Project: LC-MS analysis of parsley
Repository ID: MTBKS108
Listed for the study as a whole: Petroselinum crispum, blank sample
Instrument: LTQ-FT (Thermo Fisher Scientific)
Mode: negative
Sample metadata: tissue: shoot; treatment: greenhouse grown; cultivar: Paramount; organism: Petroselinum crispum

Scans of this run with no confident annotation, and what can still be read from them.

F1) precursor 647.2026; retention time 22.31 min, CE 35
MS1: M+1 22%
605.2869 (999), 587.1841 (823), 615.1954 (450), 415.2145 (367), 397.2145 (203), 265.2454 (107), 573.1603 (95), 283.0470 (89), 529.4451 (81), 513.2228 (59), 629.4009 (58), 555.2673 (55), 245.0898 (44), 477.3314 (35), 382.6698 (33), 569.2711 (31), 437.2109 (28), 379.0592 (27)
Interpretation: Ion formula probably C24H39O20-. A better scan would help confirm this. Some main peaks are unassigned, so the spectrum may be mixed.

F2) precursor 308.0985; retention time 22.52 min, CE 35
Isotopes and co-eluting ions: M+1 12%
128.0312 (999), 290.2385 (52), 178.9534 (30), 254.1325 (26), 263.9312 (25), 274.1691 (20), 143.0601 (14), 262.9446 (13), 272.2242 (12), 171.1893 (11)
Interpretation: Ion formula probably C11H18NO9-.

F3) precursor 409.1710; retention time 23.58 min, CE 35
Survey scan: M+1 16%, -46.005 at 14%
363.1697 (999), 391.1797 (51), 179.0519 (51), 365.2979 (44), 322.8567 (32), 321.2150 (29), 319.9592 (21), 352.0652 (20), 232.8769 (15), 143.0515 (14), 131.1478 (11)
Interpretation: Ion formula probably C17H29O11-.

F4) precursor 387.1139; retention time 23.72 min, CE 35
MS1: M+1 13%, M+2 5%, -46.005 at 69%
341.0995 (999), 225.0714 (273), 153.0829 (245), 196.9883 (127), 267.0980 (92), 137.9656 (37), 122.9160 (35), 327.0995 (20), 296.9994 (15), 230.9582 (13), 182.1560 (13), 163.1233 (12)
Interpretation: Candidate ion formulas, none certain: C16H24N2O5PS-, score 0.09. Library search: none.

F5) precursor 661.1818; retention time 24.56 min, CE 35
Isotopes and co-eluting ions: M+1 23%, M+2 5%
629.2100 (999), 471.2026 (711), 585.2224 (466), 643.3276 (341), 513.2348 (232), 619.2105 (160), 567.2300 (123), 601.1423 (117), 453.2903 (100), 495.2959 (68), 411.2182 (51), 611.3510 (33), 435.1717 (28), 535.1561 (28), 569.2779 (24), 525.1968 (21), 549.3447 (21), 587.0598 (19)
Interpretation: No formula scored well. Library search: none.

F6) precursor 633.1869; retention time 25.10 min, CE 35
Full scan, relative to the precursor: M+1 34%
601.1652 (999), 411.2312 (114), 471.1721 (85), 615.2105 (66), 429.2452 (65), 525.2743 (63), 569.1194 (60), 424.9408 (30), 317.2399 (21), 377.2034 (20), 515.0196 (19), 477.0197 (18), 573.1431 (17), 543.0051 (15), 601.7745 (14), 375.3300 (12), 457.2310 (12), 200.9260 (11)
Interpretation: Candidate ion formulas, none certain: C34H34O10P-, score 0.12. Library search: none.

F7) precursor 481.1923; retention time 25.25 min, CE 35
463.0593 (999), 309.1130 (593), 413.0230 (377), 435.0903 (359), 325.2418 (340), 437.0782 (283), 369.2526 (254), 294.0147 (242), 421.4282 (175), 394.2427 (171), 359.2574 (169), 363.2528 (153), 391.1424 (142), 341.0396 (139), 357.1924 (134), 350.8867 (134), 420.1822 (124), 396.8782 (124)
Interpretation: Ion formula probably C20H33O13-. Some main peaks are unassigned, so the spectrum may be mixed. The spectrum may be mixed.

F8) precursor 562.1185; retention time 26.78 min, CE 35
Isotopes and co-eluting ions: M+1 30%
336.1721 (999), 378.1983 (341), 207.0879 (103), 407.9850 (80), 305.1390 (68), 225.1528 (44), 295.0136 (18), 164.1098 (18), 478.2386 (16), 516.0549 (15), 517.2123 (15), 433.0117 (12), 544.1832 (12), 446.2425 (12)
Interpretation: Candidate ion formulas, none certain: C29H26NO7P2-, score 0.56. Top candidate: [M-H]- of C29H27NO7P2. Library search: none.
